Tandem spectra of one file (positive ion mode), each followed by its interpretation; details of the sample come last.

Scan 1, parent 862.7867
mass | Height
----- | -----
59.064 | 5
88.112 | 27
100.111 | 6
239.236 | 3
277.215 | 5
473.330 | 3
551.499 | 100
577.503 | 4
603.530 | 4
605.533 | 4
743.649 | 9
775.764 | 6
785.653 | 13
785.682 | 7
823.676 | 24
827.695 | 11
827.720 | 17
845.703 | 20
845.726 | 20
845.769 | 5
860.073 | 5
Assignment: Best ion formula, uncertain: C54H104NO6+. RT 10.0 min.

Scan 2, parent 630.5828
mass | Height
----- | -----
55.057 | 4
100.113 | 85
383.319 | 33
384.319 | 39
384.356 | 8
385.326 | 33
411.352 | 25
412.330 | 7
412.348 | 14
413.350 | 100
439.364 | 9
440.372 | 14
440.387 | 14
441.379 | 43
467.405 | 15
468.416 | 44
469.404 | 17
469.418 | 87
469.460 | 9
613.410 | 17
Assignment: Best ion formula, uncertain: C39H77NNaO3+. Another ion of the same compound would help confirm this. RT 8.3 min.

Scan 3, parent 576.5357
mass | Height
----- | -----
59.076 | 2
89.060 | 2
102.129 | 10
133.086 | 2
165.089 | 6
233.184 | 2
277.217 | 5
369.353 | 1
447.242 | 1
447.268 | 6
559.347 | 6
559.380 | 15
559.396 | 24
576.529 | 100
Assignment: By mass alone: 102.129 C6H16N+, 89.060 C4H9O2+. Formula: undetermined. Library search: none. RT 8.3 min.

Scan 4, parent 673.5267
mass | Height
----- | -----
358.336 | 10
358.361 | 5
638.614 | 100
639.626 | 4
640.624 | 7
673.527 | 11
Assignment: Reads as inorganic or metal-containing ion. RT 9.3 min.

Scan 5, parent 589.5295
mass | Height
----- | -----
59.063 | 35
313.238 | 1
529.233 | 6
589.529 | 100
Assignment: Ion formula C37H69N2O3+; adduct and structure open. Another ion of the same compound would help confirm this. RT 8.3 min.

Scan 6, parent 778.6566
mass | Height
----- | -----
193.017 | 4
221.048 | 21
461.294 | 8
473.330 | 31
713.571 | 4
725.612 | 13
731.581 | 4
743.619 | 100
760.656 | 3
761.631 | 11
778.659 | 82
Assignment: Losses from the precursor: NH3 to 761.631, H2O + NH3 to 743.619. Formula: undetermined. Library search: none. RT 9.5 min.

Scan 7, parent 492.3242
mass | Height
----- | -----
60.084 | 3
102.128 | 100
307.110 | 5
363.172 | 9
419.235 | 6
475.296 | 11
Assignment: Candidate ion formulas, none certain: C27H46N3O3S+ (87% of fragment height); C30H42N3O3+ (87% of fragment height). If C27H46N3O3S+: main product ions: 475.296 C27H43N2O3S+, 419.235 C23H35N2O3S+, 363.172 C19H27N2O3S+, 307.110 C15H19N2O3S+, 102.128 C6H16N+. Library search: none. RT 9.7 min.

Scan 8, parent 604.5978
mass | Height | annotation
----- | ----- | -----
236.236 | 1 | 
250.250 | 2 | 
252.270 | 3 | C17H34N+
264.269 | 39 | C18H34N+
282.278 | 5 | C18H36NO+
574.585 | 2 | 
586.596 | 7 | C40H76NO+
604.601 | 100 | C40H78NO2+ (precursor)
Assignment: Probably Cer 40:1;O2, C40H79NO3, as [M+H-H2O]+. RT 8.5 min.

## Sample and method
Species: Homo sapiens
Material: plasma
Dataset: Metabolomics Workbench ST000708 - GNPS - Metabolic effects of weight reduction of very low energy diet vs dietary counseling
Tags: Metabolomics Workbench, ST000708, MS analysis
